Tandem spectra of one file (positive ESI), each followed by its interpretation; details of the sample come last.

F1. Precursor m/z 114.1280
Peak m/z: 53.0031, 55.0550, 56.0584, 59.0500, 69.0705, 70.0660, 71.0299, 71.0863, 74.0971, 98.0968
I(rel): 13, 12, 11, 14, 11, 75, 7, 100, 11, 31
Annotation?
Best ion formula, uncertain: C7H16N+. Retention 1401 s.
Assigned peaks: 55.0550: C4H7+ | 69.0705: C5H9+ | 70.0660: C4H8N+ | 71.0863: C5H11+ | 74.0971: C4H12N+ | 98.0968: C6H12N+

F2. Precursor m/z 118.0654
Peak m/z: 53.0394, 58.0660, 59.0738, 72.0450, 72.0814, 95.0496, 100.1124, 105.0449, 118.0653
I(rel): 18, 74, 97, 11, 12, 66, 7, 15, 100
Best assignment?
Best ion formula, uncertain: C8H8N+. This spectrum alone may not be enough to confirm it. Retention 1403 s.

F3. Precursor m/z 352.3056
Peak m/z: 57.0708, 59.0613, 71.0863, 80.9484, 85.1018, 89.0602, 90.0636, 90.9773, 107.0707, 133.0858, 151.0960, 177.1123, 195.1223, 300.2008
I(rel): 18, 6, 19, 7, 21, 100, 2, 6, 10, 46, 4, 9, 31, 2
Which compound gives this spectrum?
[M+NH4]+ of C18H38O5; a weak lead is 2-[2-[2-(2-decoxyethoxy)ethoxy]ethoxy]ethanol, CCCCCCCCCCOCCOCCOCCOCCO or something close to it. Likely class: Organooxygen compounds. Retention 1403 s.
Assigned peaks: 57.0708: C4H9+ | 71.0863: C5H11+ | 85.1018: C6H13+ | 107.0707: C4H11O3+ | 195.1223: C8H19O5+
Structure candidates for C18H38O5 [M+NH4]+, most likely first: 2-[2-[2-(2-decoxyethoxy)ethoxy]ethoxy]ethanol, CCCCCCCCCCOCCOCCOCCOCCO (58%) | 2-[2-[2-[2-(8-methylnonoxy)ethoxy]ethoxy]ethoxy]ethanol, CC(C)CCCCCCCOCCOCCOCCOCCO (8%) | something else (34%)

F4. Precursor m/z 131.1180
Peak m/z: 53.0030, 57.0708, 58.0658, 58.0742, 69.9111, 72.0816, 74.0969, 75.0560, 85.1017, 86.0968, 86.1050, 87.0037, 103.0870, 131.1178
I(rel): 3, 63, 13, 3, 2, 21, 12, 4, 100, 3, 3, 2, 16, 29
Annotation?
C6H15N2O+; most likely C6H14N2O as [M+H]+. No structure assigned. Retention 1404 s.
Assigned peaks: 57.0708: C4H9+ | 58.0658: C3H8N+ | 72.0816: C4H10N+ | 74.0969: C4H12N+ | 103.0870: C4H11N2O+ | 131.1178: precursor
Structure candidates for C6H14N2O [M+H]+, most likely first: N-butyl-N-ethylnitrous amide, CCCCN(CC)N=O (31%) | something else (69%)

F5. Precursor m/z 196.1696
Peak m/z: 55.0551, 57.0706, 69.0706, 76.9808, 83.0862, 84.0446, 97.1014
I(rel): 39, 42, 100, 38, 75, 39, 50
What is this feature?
C12H22NO+; most likely C12H21NO as [M+H]+. No structure assigned. Retention 1405 s.
Assigned peaks: 55.0551: C4H7+ | 57.0706: C4H9+ | 69.0706: C5H9+ | 83.0862: C6H11+ | 84.0446: C4H6NO+ | 97.1014: C7H13+

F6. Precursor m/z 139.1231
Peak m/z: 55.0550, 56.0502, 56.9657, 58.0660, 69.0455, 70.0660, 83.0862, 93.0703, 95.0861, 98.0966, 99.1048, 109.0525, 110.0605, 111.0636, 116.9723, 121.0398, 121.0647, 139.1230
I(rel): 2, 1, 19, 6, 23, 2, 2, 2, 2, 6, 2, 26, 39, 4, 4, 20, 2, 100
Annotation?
Best ion formula, uncertain: C8H15N2+. This spectrum alone may not be enough to confirm it. Retention 1406 s.

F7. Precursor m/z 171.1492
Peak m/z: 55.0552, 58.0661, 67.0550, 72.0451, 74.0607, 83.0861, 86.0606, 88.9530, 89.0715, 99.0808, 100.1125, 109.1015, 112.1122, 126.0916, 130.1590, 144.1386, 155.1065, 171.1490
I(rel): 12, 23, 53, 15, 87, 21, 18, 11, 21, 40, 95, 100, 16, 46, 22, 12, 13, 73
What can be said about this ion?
C9H19N2O+; most likely C9H18N2O as [M+H]+. No structure assigned. Retention 1407 s.
Assigned peaks: 55.0552: C4H7+ | 58.0661: C3H8N+ | 67.0550: C5H7+ | 72.0451: C3H6NO+ | 74.0607: C3H8NO+ | 83.0861: C6H11+ | 86.0606: C4H8NO+ | 89.0715: C3H9N2O+ | 99.0808: C6H11O+ | 100.1125: C6H14N+ | 109.1015: C8H13+ | 112.1122: C7H14N+ | 126.0916: C7H12NO+ | 144.1386: C8H18NO+ | 171.1490: precursor

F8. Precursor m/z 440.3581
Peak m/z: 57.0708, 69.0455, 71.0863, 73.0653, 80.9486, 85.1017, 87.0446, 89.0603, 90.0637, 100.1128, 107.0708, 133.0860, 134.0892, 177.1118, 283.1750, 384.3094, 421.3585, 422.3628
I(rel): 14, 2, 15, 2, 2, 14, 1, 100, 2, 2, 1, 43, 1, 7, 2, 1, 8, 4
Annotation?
[M+NH4]+ of C22H46O7; a weak lead is CCCCCCCCCCOCCOCCOCCOCCOCCOCCO or something close to it. Likely class: Organooxygen compounds. Retention 1408 s.
Assigned peaks: 57.0708: C4H9+ | 71.0863: C5H11+ | 85.1017: C6H13+ | 89.0603: C4H9O2+ | 133.0860: C6H13O3+ | 177.1118: C8H17O4+
Structure candidates for C22H46O7 [M+NH4]+, most likely first: CCCCCCCCCCOCCOCCOCCOCCOCCOCCO (62%) | CC(C)CCCCCCCOCCOCCOCCOCCOCCOCCO (6%) | something else (32%)

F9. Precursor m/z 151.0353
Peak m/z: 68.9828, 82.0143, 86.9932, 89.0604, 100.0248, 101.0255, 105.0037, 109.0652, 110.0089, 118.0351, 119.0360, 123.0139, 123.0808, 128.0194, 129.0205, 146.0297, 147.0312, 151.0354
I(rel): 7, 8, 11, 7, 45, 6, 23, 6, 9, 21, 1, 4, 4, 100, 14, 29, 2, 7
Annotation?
Likely magnesium adduct ion: MgC5H7N2O2+. Retention 1408 s.

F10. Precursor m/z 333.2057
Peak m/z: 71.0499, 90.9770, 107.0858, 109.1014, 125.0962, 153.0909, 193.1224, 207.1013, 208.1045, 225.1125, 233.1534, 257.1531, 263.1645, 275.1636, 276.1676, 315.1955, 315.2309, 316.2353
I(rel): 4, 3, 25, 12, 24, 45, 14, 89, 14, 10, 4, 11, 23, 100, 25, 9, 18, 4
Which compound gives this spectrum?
[M+H]+ of C20H28O4; a weak lead is Cannabichromanon, CCCCCc1cc(O)c2c(c1)OC(C)(C)C(CCC(C)=O)C2=O or something close to it. Likely class: Benzopyrans. Retention 1409 s.
Assigned peaks: 107.0858: C8H11+ | 109.1014: C8H13+ | 125.0962: C8H13O+ | 153.0909: C9H13O2+ | 193.1224: C12H17O2+ | 207.1013: C12H15O3+ | 225.1125: C12H17O4+ | 257.1531: C17H21O2+ | 263.1645: C16H23O3+ | 275.1636: C17H23O3+ | 315.1955: C20H27O3+
Structure candidates for C20H28O4 [M+H]+, most likely first: Cannabichromanon, CCCCCc1cc(O)c2c(c1)OC(C)(C)C(CCC(C)=O)C2=O (47%) | something else (53%)

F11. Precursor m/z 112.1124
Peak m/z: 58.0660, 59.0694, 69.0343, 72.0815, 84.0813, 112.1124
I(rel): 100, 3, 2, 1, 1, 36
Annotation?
Best ion formula, uncertain: C7H14N+. This spectrum alone may not be enough to confirm it. Retention 1410 s.
Assigned peaks: 58.0660: C3H8N+ | 112.1124: precursor
Structure candidates for C7H14N [M]+, most likely first: 1,1-dimethyl-3,6-dihydro-2H-pyridin-1-ium, C[N+]1(C)CC=CCC1 (26%) | something else (74%)

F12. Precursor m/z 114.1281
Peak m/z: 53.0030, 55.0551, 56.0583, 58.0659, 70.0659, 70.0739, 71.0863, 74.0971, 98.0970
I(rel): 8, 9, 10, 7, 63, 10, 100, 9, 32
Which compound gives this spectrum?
Best ion formula, uncertain: C7H16N+. Retention 1411 s.
Assigned peaks: 55.0551: C4H7+ | 58.0659: C3H8N+ | 70.0659: C4H8N+ | 71.0863: C5H11+ | 74.0971: C4H12N+ | 98.0970: C6H12N+

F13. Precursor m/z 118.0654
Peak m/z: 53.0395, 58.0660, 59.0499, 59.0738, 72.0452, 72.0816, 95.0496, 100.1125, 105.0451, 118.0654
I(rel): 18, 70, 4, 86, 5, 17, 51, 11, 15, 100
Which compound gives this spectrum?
Best ion formula, uncertain: C8H8N+. This spectrum alone may not be enough to confirm it. Retention 1413 s.

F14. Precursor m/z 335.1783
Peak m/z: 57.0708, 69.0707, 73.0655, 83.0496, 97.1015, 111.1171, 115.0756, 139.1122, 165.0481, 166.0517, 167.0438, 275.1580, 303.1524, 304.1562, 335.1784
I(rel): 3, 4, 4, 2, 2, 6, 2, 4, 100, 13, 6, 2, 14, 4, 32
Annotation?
C18H27N2O2S+; most likely C18H26N2O2S as [M+H]+. No structure assigned. Retention 1415 s.
Assigned peaks: 111.1171: C8H15+ | 165.0481: C8H9N2S+ | 303.1524: C17H23N2OS+ | 335.1784: precursor

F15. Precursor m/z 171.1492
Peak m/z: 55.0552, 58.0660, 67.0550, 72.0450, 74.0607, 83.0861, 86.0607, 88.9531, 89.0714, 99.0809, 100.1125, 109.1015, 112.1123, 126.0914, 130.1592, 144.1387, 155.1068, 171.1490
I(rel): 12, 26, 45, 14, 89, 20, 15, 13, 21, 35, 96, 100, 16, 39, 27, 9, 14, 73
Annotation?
C9H19N2O+; most likely C9H18N2O as [M+H]+. No structure assigned. Retention 1416 s.
Assigned peaks: 55.0552: C4H7+ | 58.0660: C3H8N+ | 67.0550: C5H7+ | 72.0450: C3H6NO+ | 74.0607: C3H8NO+ | 83.0861: C6H11+ | 86.0607: C4H8NO+ | 89.0714: C3H9N2O+ | 99.0809: C6H11O+ | 100.1125: C6H14N+ | 109.1015: C8H13+ | 112.1123: C7H14N+ | 126.0914: C7H12NO+ | 144.1387: C8H18NO+ | 171.1490: precursor

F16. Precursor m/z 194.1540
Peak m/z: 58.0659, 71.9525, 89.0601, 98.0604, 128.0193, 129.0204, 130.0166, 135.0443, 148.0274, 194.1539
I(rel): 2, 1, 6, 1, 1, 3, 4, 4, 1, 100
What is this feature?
Best ion formula, uncertain: C12H20NO+. This spectrum alone may not be enough to confirm it. Retention 1417 s.

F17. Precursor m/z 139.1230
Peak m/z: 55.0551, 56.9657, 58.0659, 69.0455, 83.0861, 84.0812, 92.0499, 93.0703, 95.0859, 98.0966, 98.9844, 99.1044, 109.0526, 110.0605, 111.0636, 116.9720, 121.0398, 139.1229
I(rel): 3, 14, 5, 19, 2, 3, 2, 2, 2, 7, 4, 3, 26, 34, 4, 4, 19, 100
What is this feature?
Best ion formula, uncertain: C8H15N2+. This spectrum alone may not be enough to confirm it. Retention 1417 s.

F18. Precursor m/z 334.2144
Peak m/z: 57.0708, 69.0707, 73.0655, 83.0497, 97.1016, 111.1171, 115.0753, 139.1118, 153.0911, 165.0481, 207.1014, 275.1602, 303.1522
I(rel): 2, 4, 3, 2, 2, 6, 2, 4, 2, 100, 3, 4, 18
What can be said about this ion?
Best ion formula, uncertain: C18H33KNO2+. This ion alone may not settle the call. Much of the strong signal is not assigned to this ion. Retention 1417 s.

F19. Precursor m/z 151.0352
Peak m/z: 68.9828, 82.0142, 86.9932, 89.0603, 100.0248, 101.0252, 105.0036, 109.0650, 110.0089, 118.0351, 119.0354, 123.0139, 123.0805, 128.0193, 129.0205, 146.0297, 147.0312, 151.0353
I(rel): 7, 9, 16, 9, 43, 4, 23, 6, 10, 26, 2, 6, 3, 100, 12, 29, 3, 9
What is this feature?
Likely magnesium adduct ion: MgC5H7N2O2+. Retention 1418 s.

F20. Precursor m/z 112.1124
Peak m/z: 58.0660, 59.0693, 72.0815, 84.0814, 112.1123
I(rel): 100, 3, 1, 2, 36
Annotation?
Best ion formula, uncertain: C7H14N+. This spectrum alone may not be enough to confirm it. Retention 1420 s.
Assigned peaks: 58.0660: C3H8N+ | 112.1123: precursor
Structure candidates for C7H14N [M]+, most likely first: 1,1-dimethyl-3,6-dihydro-2H-pyridin-1-ium, C[N+]1(C)CC=CCC1 (22%) | something else (78%)

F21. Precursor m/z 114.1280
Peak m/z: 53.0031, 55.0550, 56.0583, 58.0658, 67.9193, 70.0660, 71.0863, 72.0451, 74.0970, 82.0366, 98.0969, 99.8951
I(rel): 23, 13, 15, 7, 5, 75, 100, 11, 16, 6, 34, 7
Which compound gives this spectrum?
Best ion formula, uncertain: C7H16N+. Retention 1420 s.
Assigned peaks: 55.0550: C4H7+ | 58.0658: C3H8N+ | 70.0660: C4H8N+ | 71.0863: C5H11+ | 74.0970: C4H12N+ | 98.0969: C6H12N+

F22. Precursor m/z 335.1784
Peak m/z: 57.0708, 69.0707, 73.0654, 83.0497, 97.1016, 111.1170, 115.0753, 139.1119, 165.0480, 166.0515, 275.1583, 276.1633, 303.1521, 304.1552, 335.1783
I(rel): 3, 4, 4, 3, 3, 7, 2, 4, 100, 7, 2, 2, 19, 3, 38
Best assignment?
C18H27N2O2S+; most likely C18H26N2O2S as [M+H]+. No structure assigned. Retention 1421 s.
Assigned peaks: 111.1170: C8H15+ | 165.0480: C8H9N2S+ | 303.1521: C17H23N2OS+ | 335.1783: precursor

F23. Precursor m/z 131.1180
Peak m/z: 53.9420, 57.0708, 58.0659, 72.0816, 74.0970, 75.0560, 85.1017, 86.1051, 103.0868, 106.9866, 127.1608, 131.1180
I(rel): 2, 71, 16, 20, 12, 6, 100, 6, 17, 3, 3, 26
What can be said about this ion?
C6H15N2O+; most likely C6H14N2O as [M+H]+. No structure assigned. Retention 1423 s.
Assigned peaks: 57.0708: C4H9+ | 58.0659: C3H8N+ | 72.0816: C4H10N+ | 74.0970: C4H12N+ | 75.0560: C2H7N2O+ | 103.0868: C4H11N2O+ | 131.1180: precursor
Structure candidates for C6H14N2O [M+H]+, most likely first: N-butyl-N-ethylnitrous amide, CCCCN(CC)N=O (31%) | something else (69%)

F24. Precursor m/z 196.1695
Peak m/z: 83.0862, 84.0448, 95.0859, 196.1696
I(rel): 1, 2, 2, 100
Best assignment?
C12H22NO+; most likely C12H21NO as [M+H]+. No structure assigned. Retention 1424 s.
Assigned peaks: 83.0862: C6H11+ | 84.0448: C4H6NO+ | 95.0859: C7H11+ | 196.1696: precursor

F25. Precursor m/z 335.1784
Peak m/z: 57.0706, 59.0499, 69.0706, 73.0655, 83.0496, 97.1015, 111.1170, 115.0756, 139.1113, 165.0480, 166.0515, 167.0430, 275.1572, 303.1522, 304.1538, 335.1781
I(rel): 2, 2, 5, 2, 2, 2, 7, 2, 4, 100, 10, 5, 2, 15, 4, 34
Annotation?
C18H27N2O2S+; most likely C18H26N2O2S as [M+H]+. No structure assigned. Retention 1424 s.
Assigned peaks: 69.0706: C5H9+ | 111.1170: C8H15+ | 139.1113: C9H15O+ | 165.0480: C8H9N2S+ | 303.1522: C17H23N2OS+ | 335.1781: precursor

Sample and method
Organism listed for the study: Water
Preparation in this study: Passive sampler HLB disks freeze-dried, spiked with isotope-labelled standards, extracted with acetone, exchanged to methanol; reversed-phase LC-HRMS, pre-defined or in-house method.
Material: river water passive sampler extract
Method: in-house method, reversed-phase LC-HRMS
